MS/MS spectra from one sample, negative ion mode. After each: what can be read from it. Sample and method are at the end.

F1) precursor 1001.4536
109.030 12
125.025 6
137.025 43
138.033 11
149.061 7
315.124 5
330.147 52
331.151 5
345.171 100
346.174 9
Small ions: 125.025 C6H5O3-, 109.030 C6H5O2-. Collision energy 27.5.

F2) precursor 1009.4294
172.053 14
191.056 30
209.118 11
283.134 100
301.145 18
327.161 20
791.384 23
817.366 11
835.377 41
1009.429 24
No confident match or formula. Collision energy 27.5.

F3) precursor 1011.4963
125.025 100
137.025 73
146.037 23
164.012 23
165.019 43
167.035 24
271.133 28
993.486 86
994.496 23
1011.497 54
Neutral losses: H2O to 993.486. Small ions: 125.025 C6H5O3-. Collision energy 27.5.

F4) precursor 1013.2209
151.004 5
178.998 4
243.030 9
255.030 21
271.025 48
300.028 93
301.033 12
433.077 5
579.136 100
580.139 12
Ion C46H45O26-, likely [M+CH3COO]- of C44H42O24; structure open. Collision energy 27.5.
Peak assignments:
- 579.136 C26H27O15-
- 433.077 C20H17O11-
- 300.028 C15H8O7-•
- 243.030 C13H7O5-

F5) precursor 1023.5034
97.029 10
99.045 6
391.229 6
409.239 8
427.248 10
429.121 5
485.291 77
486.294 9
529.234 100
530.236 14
Small ions: 99.045 C5H7O2-, 97.029 C5H5O2-. Collision energy 27.5.

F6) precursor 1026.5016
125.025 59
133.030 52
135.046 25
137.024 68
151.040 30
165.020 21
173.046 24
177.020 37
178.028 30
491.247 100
Small ions: 173.046 C7H9O5-, 137.024 C7H5O3-, 125.025 C6H5O3-. Collision energy 27.5.

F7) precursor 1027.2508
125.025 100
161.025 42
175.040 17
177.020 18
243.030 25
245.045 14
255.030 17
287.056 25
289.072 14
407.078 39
Ion C51H47O23-, likely [M-H]- of C51H48O23; structure open. Likely class: Flavonoids. Collision energy 27.5.
Peak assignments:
- 407.078 C22H15O8-
- 289.072 C15H13O6-
- 287.056 C15H11O6-
- 245.045 C13H9O5-
- 243.030 C13H7O5-
- 177.020 C9H5O4-
- 175.040 C10H7O3-
- 161.025 C9H5O3-
- 125.025 C6H5O3-

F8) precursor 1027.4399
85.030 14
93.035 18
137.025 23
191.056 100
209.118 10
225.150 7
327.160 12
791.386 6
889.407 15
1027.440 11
Small ions: 93.035 C6H5O-, 85.030 C4H5O2-. Collision energy 27.5.

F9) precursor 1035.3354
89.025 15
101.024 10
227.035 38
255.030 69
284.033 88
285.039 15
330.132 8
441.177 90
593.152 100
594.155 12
Tentative composition C48H59O25-. Collision energy 27.5.
Peak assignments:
- 593.152 C27H29O15-
- 441.177 C21H29O10-
- 284.033 C15H8O6-•
- 227.035 C13H7O4-
- 101.024 C4H5O3-
- 89.025 C3H5O3-

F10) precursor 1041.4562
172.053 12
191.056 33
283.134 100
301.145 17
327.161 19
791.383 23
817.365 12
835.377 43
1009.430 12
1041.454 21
Neutral losses: CH4O to 1009.430. Collision energy 27.5.

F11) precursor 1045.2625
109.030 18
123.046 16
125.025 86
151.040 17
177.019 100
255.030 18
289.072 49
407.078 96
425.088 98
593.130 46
Small ions: 125.025 C6H5O3-, 123.046 C7H7O2-, 109.030 C6H5O2-. Collision energy 27.5.

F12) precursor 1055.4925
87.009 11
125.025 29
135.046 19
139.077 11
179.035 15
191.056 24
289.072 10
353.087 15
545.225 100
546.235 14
Small ions: 139.077 C8H11O2-, 125.025 C6H5O3-, 87.009 C3H3O3-. Collision energy 27.5.

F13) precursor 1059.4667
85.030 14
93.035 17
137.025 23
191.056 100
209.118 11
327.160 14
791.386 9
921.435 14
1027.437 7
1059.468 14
Small ions: 93.035 C6H5O-, 85.030 C4H5O2-. Collision energy 27.5.

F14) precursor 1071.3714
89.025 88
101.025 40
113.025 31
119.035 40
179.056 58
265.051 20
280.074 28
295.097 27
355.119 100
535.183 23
Tentative composition C52H63O24-. Collision energy 27.5.
Peak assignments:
- 355.119 C20H19O6-
- 295.097 C18H15O4-
- 280.074 C17H12O4-•
- 265.051 C16H9O4-
- 179.056 C6H11O6-
- 119.035 C4H7O4-
- 113.025 C5H5O3-
- 101.025 C4H5O3-
- 89.025 C3H5O3-

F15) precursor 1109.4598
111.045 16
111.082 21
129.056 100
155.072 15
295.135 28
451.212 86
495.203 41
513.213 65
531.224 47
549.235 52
Small ions: 155.072 C8H11O3-, 129.056 C6H9O3-, 111.082 C7H11O-, 111.045 C6H7O2-. Collision energy 27.5.

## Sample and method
Source given for the study: Schisandra chinensis
Acquired on: Q Exactive
Dataset: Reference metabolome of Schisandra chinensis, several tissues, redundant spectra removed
